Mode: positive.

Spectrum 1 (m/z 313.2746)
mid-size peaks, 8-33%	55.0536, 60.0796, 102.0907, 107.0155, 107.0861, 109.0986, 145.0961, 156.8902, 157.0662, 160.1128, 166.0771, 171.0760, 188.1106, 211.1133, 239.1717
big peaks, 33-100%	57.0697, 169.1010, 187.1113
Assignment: Ion formula probably C19H37O3+. Some main peaks are unassigned, so the spectrum may be mixed. It comes off at 6.1 min.

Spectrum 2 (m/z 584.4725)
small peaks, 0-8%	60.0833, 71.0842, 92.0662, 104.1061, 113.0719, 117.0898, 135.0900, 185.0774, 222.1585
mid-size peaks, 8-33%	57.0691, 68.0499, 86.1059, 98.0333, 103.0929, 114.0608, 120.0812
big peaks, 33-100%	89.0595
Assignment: C30H66NO9+; most likely C30H62O9 as [M+NH4]+. No structure assigned. It comes off at 6.1 min.
Possible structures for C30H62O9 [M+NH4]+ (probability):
CCCCCCCCCCCCCCOCCOCCOCCOCCOCCOCCOCCOCCO (0.45)
CCCCCCCOCCOCCOCCOCCOCCOCCOCCOCCOCCCCCCC (0.15)
CCCCCCCCOCCOCCOCCOCCOCCOCCOCCOCCOCCCCCC (0.05)
none of these (0.35)
Assigned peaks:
57.0691 = C4H9+
89.0595 = C4H9O2+

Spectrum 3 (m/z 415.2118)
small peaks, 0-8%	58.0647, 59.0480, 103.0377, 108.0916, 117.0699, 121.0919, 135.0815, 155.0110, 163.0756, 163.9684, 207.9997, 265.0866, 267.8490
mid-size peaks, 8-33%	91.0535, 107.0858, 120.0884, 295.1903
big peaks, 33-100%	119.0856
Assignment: C24H31O6+; most likely C24H30O6 as [M+H]+. No structure assigned. It comes off at 6.1 min.
Assigned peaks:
91.0535 = C7H7+
107.0858 = C8H11+
117.0699 = C9H9+
119.0856 = C9H11+
163.0756 = C10H11O2+
295.1903 = C17H27O4+

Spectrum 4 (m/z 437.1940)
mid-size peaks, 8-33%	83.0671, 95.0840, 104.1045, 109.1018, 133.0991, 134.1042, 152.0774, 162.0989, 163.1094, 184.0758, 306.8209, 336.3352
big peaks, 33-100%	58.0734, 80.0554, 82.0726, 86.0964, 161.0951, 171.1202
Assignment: By mass alone: 109.1018 C8H13+, 86.0964 C5H12N+. No confident formula. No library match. It comes off at 6.1 min.

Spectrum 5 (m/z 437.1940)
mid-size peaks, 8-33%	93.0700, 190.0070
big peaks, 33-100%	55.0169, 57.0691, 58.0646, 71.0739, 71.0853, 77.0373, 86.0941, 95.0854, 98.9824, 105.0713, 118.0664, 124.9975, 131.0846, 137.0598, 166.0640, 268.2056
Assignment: Composition C24H30NaO6+; not identified further. Another ion of the same compound would help confirm this. It comes off at 6.1 min.

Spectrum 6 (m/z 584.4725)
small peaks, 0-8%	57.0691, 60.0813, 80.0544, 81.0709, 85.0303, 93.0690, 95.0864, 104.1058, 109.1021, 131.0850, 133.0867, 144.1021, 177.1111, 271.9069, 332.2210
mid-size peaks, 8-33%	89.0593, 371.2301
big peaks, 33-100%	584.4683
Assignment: By mass alone: 144.1021 C7H14NO2+, 133.0867 C6H13O3+, 131.0850 C10H11+, 93.0690 C7H9+, 89.0593 C4H9O2+, 60.0813 C3H10N+, 57.0691 C4H9+. No confident formula. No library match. It comes off at 6.2 min.

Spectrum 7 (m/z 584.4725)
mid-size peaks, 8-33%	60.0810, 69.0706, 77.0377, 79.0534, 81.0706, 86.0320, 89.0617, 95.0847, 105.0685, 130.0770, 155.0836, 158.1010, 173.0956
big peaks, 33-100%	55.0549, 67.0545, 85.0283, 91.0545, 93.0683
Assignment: Ion formula probably C30H66NO9+. This scan alone may not settle the call. It comes off at 6.2 min.
Assigned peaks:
55.0549 = C4H7+
67.0545 = C5H7+
69.0706 = C5H9+
77.0377 = C6H5+
79.0534 = C6H7+
81.0706 = C6H9+
85.0283 = C4H5O2+
91.0545 = C7H7+
95.0847 = C7H11+
130.0770 = C10H10+•
173.0956 = C12H13O+

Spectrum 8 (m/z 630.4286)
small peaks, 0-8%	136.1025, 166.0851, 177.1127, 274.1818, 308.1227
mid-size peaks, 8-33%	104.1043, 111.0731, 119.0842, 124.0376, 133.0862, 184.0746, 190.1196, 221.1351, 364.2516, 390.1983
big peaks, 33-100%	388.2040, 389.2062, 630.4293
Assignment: By mass alone: 133.0862 C6H13O3+. No confident formula. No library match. It comes off at 6.2 min.

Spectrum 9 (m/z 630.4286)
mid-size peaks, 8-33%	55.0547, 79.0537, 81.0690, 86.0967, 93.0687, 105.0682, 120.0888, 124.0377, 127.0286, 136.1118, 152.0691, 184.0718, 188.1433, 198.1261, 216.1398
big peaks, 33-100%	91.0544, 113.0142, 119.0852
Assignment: By mass alone: 136.1118 C9H14N+, 119.0852 C9H11+, 91.0544 C7H7+, 86.0967 C5H12N+, 81.0690 C6H9+, 79.0537 C6H7+, 55.0547 C4H7+. No confident formula. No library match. It comes off at 6.2 min.

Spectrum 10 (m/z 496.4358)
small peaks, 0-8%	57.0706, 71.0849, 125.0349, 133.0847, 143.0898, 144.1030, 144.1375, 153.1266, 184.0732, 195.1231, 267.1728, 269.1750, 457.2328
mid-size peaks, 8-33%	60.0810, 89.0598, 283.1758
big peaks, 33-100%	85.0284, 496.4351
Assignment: A weak lead: CAR 23:1, C30H57NO4, [M+H]+. It comes off at 6.2 min.
Assigned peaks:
57.0706 = C4H9+
60.0810 = C3H10N+
71.0849 = C5H11+
85.0284 = C4H5O2+
144.1375 = C8H18NO+
153.1266 = C10H17O+
269.1750 = C15H25O4+
496.4351 = C30H58NO4+ precursor

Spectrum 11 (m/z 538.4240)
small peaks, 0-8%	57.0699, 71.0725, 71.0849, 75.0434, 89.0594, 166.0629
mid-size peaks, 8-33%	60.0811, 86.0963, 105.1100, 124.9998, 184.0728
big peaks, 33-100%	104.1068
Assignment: C28H61NO6P+; most likely C28H60NO6P as [M+H]+. No structure assigned. Likely class: Glycerophospholipids. It comes off at 6.2 min.
Assigned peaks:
57.0699 = C4H9+
60.0811 = C3H10N+
71.0849 = C5H11+
75.0434 = C3H7O2+
86.0963 = C5H12N+
104.1068 = C5H14NO+
124.9998 = C2H6O4P+

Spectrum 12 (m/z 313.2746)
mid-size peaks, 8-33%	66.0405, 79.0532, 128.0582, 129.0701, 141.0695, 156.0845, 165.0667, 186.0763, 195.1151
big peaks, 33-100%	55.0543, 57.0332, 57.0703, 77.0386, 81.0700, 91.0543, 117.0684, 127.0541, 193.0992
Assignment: By mass alone: 91.0543 C7H7+, 81.0700 C6H9+, 77.0386 C6H5+, 57.0703 C4H9+, 57.0332 C3H5O+, 55.0543 C4H7+. No confident formula. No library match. It comes off at 6.2 min.

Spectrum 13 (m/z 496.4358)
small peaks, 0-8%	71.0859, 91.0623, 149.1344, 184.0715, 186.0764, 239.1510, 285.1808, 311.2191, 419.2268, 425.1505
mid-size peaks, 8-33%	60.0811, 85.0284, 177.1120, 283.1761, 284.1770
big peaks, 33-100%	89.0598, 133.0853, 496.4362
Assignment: A weak lead: CAR 23:1, C30H57NO4, [M+H]+. This scan alone may not settle the call. It comes off at 6.2 min.
Assigned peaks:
60.0811 = C3H10N+
71.0859 = C5H11+
85.0284 = C4H5O2+
186.0764 = C8H12NO4+
496.4362 = C30H58NO4+ precursor

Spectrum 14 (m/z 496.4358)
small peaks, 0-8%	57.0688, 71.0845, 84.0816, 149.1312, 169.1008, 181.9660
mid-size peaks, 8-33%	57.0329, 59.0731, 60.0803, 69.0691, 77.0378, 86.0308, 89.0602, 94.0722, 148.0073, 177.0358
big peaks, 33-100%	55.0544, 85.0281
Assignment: Ion formula probably C30H58NO4+. Likely class: Fatty Acyls. It comes off at 6.2 min.
Assigned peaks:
55.0544 = C4H7+
57.0329 = C3H5O+
60.0803 = C3H10N+
69.0691 = C5H9+
77.0378 = C6H5+
84.0816 = C5H10N+
85.0281 = C4H5O2+
169.1008 = C13H13+

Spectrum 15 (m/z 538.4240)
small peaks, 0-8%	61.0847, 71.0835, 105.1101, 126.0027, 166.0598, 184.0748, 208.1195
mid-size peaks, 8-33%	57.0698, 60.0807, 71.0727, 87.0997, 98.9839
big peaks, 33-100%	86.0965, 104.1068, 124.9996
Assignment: C28H61NO6P+; most likely C28H60NO6P as [M+H]+. No structure assigned. Likely class: Glycerophospholipids. It comes off at 6.3 min.
Assigned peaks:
57.0698 = C4H9+
60.0807 = C3H10N+
86.0965 = C5H12N+
98.9839 = H4O4P+
104.1068 = C5H14NO+
124.9996 = C2H6O4P+

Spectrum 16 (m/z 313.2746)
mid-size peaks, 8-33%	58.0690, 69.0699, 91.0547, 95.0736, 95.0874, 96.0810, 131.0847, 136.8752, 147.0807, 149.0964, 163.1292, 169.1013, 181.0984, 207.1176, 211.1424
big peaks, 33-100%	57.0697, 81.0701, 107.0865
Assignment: Ion formula probably C19H37O3+. It comes off at 6.4 min.

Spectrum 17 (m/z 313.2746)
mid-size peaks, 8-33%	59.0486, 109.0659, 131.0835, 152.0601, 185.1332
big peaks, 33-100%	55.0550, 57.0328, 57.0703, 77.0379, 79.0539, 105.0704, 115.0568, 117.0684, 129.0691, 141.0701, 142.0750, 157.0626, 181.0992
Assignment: Ion formula probably C19H37O3+. It comes off at 6.4 min.

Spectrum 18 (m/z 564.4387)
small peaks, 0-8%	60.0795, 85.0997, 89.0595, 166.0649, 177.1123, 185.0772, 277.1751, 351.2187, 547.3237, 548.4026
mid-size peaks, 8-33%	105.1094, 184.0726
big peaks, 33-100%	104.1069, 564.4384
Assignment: C30H63NO6P+; most likely C30H62NO6P as [M+H]+. No structure assigned. Likely class: Glycerophospholipids. It comes off at 6.4 min.
Assigned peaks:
104.1069 = C5H14NO+
564.4384 = C30H63NO6P+ precursor

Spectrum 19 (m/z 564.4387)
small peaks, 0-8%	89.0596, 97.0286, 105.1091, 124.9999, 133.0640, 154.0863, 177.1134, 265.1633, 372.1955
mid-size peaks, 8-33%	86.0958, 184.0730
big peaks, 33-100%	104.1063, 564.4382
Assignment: C30H63NO6P+; most likely C30H62NO6P as [M+H]+. No structure assigned. Likely class: Glycerophospholipids. It comes off at 6.4 min.
Assigned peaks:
86.0958 = C5H12N+
97.0286 = C5H5O2+
104.1063 = C5H14NO+
124.9999 = C2H6O4P+
564.4382 = C30H63NO6P+ precursor

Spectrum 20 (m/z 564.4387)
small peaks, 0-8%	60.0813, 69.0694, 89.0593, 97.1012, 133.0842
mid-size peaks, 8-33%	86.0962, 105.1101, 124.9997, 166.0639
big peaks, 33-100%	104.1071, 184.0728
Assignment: C30H63NO6P+; most likely C30H62NO6P as [M+H]+. No structure assigned. Likely class: Glycerophospholipids. It comes off at 6.4 min.
Assigned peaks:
60.0813 = C3H10N+
86.0962 = C5H12N+
97.1012 = C7H13+
104.1071 = C5H14NO+
124.9997 = C2H6O4P+

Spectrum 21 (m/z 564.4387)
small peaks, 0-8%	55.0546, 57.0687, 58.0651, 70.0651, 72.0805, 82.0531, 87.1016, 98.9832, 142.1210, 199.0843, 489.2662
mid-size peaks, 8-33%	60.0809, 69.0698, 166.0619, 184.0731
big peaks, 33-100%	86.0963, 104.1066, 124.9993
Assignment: C30H63NO6P+; most likely C30H62NO6P as [M+H]+. No structure assigned. Likely class: Glycerophospholipids. It comes off at 6.4 min.
Assigned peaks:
58.0651 = C3H8N+
60.0809 = C3H10N+
69.0698 = C5H9+
70.0651 = C4H8N+
86.0963 = C5H12N+
98.9832 = H4O4P+
104.1066 = C5H14NO+
124.9993 = C2H6O4P+
166.0619 = C5H13NO3P+

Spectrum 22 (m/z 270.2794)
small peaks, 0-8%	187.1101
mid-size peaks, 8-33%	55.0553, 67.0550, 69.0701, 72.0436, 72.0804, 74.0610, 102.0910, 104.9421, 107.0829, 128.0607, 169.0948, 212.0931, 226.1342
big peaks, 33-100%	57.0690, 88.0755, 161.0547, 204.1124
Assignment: Ion formula probably C17H36NO+. It comes off at 6.4 min.
Possible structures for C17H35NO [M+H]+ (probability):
Capsi-amide, CC(=O)NCCCCCCCCCCCCC(C)C (0.12)
Heptadecanamide, CCCCCCCCCCCCCCCCC(N)=O (0.07)
none of these (0.81)
Assigned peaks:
57.0690 = C4H9+
67.0550 = C5H7+
69.0701 = C5H9+
72.0436 = C3H6NO+
72.0804 = C4H10N+
88.0755 = C4H10NO+
102.0910 = C5H12NO+

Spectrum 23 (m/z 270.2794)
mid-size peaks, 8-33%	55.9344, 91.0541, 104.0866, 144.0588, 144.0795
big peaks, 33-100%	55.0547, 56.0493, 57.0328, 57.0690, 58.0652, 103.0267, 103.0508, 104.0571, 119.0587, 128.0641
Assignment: Ion formula probably C17H36NO+. Some main peaks are unassigned, so the spectrum may be mixed. It comes off at 6.4 min.

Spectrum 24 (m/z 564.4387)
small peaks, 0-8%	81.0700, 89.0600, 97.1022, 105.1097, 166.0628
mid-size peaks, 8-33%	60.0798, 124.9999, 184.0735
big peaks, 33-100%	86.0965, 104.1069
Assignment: C30H63NO6P+; most likely C30H62NO6P as [M+H]+. No structure assigned. Likely class: Glycerophospholipids. It comes off at 6.5 min.
Assigned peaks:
60.0798 = C3H10N+
86.0965 = C5H12N+
104.1069 = C5H14NO+
124.9999 = C2H6O4P+

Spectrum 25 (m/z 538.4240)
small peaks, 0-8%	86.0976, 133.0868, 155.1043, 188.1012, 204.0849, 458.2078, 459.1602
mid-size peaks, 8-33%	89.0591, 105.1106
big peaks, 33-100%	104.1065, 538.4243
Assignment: C28H61NO6P+; most likely C28H60NO6P as [M+H]+. No structure assigned. Likely class: Glycerophospholipids. This scan alone may not settle the call. It comes off at 6.5 min.
Assigned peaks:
104.1065 = C5H14NO+
538.4243 = C28H61NO6P+ precursor

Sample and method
Organism: Tunicata
Instrument: 6545 Q-TOF LC/MS
Preparation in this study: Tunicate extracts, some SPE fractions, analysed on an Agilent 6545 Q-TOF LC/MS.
Material: tunicate
Method: Agilent 6545 Q-TOF LC/MS
Dataset: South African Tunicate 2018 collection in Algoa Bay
